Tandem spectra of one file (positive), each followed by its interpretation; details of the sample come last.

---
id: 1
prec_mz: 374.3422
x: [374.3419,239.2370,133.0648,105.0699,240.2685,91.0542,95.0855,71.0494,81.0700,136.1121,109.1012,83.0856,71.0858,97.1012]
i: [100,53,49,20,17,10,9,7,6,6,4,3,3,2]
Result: Ion formula probably C25H44NO+. Elutes at 10.6 min.
Annotated peaks: 374.3419: precursor; 240.2685: C16H34N+; 239.2370: C16H31O+; 136.1121: C9H14N+; 133.0648: C9H9O+; 109.1012: C8H13+; 105.0699: C8H9+; 95.0855: C7H11+; 91.0542: C7H7+; 83.0856: C6H11+; 81.0700: C6H9+; 71.0858: C5H11+; 71.0494: C4H7O+

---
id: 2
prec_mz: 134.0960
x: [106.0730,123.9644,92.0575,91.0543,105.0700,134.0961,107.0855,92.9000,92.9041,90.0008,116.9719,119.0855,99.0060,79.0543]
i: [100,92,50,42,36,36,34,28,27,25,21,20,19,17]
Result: Precursor loses HCN to 107.0855. Low-mass fragments fit 119.0855 C9H11+, 107.0855 C8H11+, 105.0700 C8H9+, 91.0543 C7H7+, 79.0543 C6H7+. Elutes at 10.8 min.

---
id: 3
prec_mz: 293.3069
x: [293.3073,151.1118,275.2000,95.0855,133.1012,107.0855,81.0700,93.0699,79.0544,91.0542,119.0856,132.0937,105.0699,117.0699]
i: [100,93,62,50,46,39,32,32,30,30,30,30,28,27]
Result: Low-mass fragments fit 93.0699 C7H9+, 91.0542 C7H7+, 81.0700 C6H9+, 79.0544 C6H7+. Elutes at 10.6 min.

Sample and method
Sample origin: Solanum lycopersicum
Instrument: Q Exactive
Material: Seedling
Method: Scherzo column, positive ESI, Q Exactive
Extract: methanol-water (1:1)
Time: 48h
Study: Tomato Endophyte Positive Mode
